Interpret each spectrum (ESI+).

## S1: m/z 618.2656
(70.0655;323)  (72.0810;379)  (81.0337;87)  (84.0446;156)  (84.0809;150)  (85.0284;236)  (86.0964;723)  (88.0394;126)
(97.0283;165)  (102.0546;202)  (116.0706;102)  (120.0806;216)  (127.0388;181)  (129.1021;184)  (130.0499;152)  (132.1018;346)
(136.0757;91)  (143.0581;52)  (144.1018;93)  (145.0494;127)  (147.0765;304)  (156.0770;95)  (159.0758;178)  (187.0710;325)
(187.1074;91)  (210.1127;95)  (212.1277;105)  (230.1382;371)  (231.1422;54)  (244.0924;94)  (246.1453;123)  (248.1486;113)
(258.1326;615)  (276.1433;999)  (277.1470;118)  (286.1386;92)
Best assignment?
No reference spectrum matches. No confident formula. Low-mass fragments fit 159.0758 C6H11N2O3+, 130.0499 C5H8NO3+, 120.0806 C8H10N+, 116.0706 C5H10NO2+, 102.0546 C4H8NO2+, 88.0394 C3H6NO2+, 86.0964 C5H12N+, 85.0284 C4H5O2+, 84.0809 C5H10N+, 84.0446 C4H6NO+, 72.0810 C4H10N+, 70.0655 C4H8N+. Commonly read as 120.0806 (phenylalanine immonium), 86.0964 (leucine or isoleucine immonium), 84.0809 (lysine or pipecolate immonium), though other structures fit. It comes off at 0.5 min.

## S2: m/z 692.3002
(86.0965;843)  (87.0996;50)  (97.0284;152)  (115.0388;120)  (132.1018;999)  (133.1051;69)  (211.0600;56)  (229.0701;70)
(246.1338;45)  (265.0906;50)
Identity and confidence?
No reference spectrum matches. No confident formula. Low-mass fragments fit 115.0388 C5H7O3+, 86.0965 C5H12N+. Commonly read as 86.0965 (leucine or isoleucine immonium), though other structures fit. It comes off at 0.4 min.

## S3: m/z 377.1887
(70.0654;447)[C4H8N+]  (72.0810;290)[C4H10N+]  (84.0447;84)[C4H6NO+]  (84.0810;98)[C5H10N+]  (86.0964;999)[C5H12N+]  (87.0553;73)[C3H7N2O+]  (87.0997;107)  (96.0444;136)[C5H6NO+]
(102.0547;83)[C4H8NO2+]  (104.0528;151)  (116.0706;166)[C5H10NO2+]  (129.1022;95)[C6H13N2O+]  (130.0495;64)[C5H8NO3+]  (132.1017;575)[C6H14NO2+]  (133.0607;75)[C4H9N2O3+]  (143.1178;697)[C7H15N2O+]
(144.1212;62)  (148.0603;96)[C5H10NO4+]  (159.0913;92)[C10H11N2+]  (166.0526;78)  (166.0861;69)[C9H12NO2+]  (171.1126;67)[C8H15N2O2+]  (172.1150;76)  (173.1286;93)[C8H17N2O2+]
(189.1232;757)[C8H17N2O3+]  (190.1264;65)  (201.1229;313)[C9H17N2O3+]  (215.1393;107)[C10H19N2O3+]  (216.1232;186)[C10H18NO4+]  (217.1363;136)  (229.1192;80)[C10H17N2O4+]  (293.1485;235)[C15H21N2O4+]
(311.1593;113)[C15H23N2O5+]  (324.1533;102)  (341.1711;280)[C16H25N2O6+]  (359.1808;91)[C16H27N2O7+]
What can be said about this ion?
Ion formula probably C16H29N2O8+. Confidence 0.50. It comes off at 0.7 min.

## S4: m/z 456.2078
(70.0654;153)[C4H8N+]  (84.0809;50)[C5H10N+]  (85.0285;104)[C4H5O2+]  (86.0965;785)[C5H12N+]  (87.0996;43)  (88.0393;79)[C3H6NO2+]  (97.0284;88)[C5H5O2+]  (110.0712;140)
(127.0388;57)[C6H7O3+]  (129.1019;44)  (132.1018;772)[C6H14NO2+]  (133.1052;53)  (136.0757;53)[C8H10NO+]  (137.0457;999)  (138.0495;46)  (144.1017;57)[C7H14NO2+]
(152.0561;52)[C4H10NO5+]  (156.0767;49)  (203.1395;45)  (210.1124;73)[C11H16NO3+]  (212.1278;56)[C11H18NO3+]  (230.1137;91)  (230.1387;220)[C11H20NO4+]  (258.1331;449)[C12H20NO5+]
(259.1361;43)  (276.1435;591)[C12H22NO6+]  (277.1466;88)  (438.1965;89)[C18H32NO11+]
Best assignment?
Ion C18H34NO12+, likely [M+H]+ of C18H33NO12; structure open. Confidence 0.97. It comes off at 0.4 min.
Candidates for C18H33NO12 [M+H]+, with the chance of each: 10% CC(C)CC(NCC1(O)OC(CO)C(OC2OC(CO)C(O)C(O)C2O)C1O)C(=O)O; 8% CC(C)CC(NCC1(O)OCC(O)C(OC2OC(CO)C(O)C(O)C2O)C1O)C(=O)O; 82% other

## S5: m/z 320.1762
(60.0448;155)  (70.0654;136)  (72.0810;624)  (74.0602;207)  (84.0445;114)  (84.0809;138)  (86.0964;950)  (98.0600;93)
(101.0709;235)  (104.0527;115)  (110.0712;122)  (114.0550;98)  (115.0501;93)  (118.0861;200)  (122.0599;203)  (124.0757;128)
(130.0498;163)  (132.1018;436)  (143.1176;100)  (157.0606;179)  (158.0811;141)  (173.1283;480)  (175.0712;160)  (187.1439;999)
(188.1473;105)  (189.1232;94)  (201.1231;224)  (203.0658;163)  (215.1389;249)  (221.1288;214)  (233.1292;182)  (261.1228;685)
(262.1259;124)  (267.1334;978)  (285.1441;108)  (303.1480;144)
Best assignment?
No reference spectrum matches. No confident formula. Low-mass fragments fit 157.0606 C6H9N2O3+, 118.0861 C5H12NO2+, 114.0550 C5H8NO2+, 101.0709 C4H9N2O+, 86.0964 C5H12N+, 84.0809 C5H10N+, 84.0445 C4H6NO+, 74.0602 C3H8NO+, 72.0810 C4H10N+, 70.0654 C4H8N+, 60.0448 C2H6NO+. Commonly read as 86.0964 (leucine or isoleucine immonium), though other structures fit. It comes off at 0.4 min.

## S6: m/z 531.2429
(70.0654;768)[C4H8N+]  (72.0810;127)[C4H10N+]  (84.0444;52)[C4H6NO+]  (84.0807;50)[C5H10N+]  (86.0964;210)[C5H12N+]  (87.0554;220)[C3H7N2O+]  (88.0392;76)[C3H6NO2+]  (110.0715;60)[C5H8N3+]
(112.0504;308)[C4H6N3O+]  (116.0706;123)[C5H10NO2+]  (127.0863;60)[C6H11N2O+]  (129.1024;85)[C6H13N2O+]  (132.1018;70)[C6H14NO2+]  (155.0814;62)[C7H11N2O2+]  (162.0547;81)[C9H8NO2+]  (169.1332;64)[C9H17N2O+]
(201.1232;50)[C9H17N2O3+]  (213.0854;46)  (215.1391;999)[C10H19N2O3+]  (216.1424;107)  (229.1535;42)[C11H21N2O3+]  (251.0998;68)  (301.1144;86)
Best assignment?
Ion C21H35N6O10+, likely [M+H]+ of C21H34N6O10; structure open. Confidence 0.84. It comes off at 0.7 min.
Candidates for C21H34N6O10 [M+H]+, with the chance of each: 13% CC(C)C(NC(=O)C1CCCN1C(=O)CNC(=O)CNC(=O)C(CC(=O)O)NC(=O)C(N)CO)C(=O)O (in silico); 87% other

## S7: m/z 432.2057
(70.0654;433)[C4H8N+]  (72.0810;999)[C4H10N+]  (84.0444;157)[C4H6NO+]  (84.0808;75)[C5H10N+]  (86.0965;805)[C5H12N+]  (101.0709;96)[C4H9N2O+]  (102.0549;167)[C4H8NO2+]  (110.0712;115)[C5H8N3+]
(116.0705;135)[C5H10NO2+]  (118.0861;124)[C5H12NO2+]  (120.0806;124)[C8H10N+]  (130.0497;122)[C5H8NO3+]  (133.0607;175)[C4H9N2O3+]  (143.1176;80)[C7H15N2O+]  (147.0763;164)[C5H11N2O3+]  (156.0766;195)[C6H10N3O2+]
(159.0765;70)[C6H11N2O3+]  (166.0862;116)[C9H12NO2+]  (173.0920;89)[C7H13N2O3+]  (173.1284;91)[C8H17N2O2+]  (183.1127;139)[C9H15N2O2+]  (187.0713;134)[C7H11N2O4+]  (187.1075;150)[C8H15N2O3+]  (198.0755;204)[C9H12NO4+]
(201.0867;115)[C8H13N2O4+]  (201.1232;138)[C9H17N2O3+]  (213.0862;71)[C9H13N2O4+]  (215.1031;98)[C9H15N2O4+]  (215.1388;107)[C10H19N2O3+]  (217.1546;302)[C10H21N2O3+]  (228.1340;71)[C10H18N3O3+]  (229.1180;99)[C10H17N2O4+]
(230.1135;166)[C9H16N3O4+]  (232.1291;98)[C9H18N3O4+]  (242.1499;82)[C11H20N3O3+]  (244.0929;86)[C9H14N3O5+]
Best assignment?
Ion formula probably C17H30N5O8+. Confidence 0.74. It comes off at 0.5 min.

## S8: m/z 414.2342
(70.0654;999)[C4H8N+]  (72.0810;130)[C4H10N+]  (84.0444;76)[C4H6NO+]  (84.0807;86)[C5H10N+]  (86.0965;329)[C5H12N+]  (110.0712;82)[C5H8N3+]  (116.0707;84)[C5H10NO2+]  (127.0863;218)[C6H11N2O+]
(129.1021;151)[C6H13N2O+]  (130.0499;88)[C5H8NO3+]  (136.0754;59)[C8H10NO+]  (147.0764;133)[C5H11N2O3+]  (150.0910;131)[C9H12NO+]  (155.0814;243)[C7H11N2O2+]  (159.0916;58)[C10H11N2+]  (169.0970;56)[C8H13N2O2+]
(169.1333;121)[C9H17N2O+]  (173.0927;76)[C7H13N2O3+]  (183.1492;109)[C10H19N2O+]  (186.1120;98)[C9H16NO3+]  (187.1072;255)[C8H15N2O3+]  (197.1282;52)[C10H17N2O2+]  (199.1078;74)[C9H15N2O3+]  (211.1055;481)
(211.1441;58)[C11H19N2O2+]  (212.1081;53)  (215.1390;245)[C10H19N2O3+]  (217.1180;287)[C9H17N2O4+]  (225.1210;524)  (226.1045;69)[C6H16N3O6+]  (226.1239;69)  (227.1030;50)[C10H15N2O4+]
(302.1343;51)[C12H20N3O6+]  (331.1374;67)  (359.1597;150)  (360.1635;66)
Which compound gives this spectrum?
Ion formula probably C18H32N5O6+. Confidence 0.53. It comes off at 0.7 min.

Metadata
Source: Mus musculus
Instrument: Q Exactive
Sample: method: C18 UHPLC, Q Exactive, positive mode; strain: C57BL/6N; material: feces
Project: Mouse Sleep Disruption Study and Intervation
Keywords: Sleep Disruption
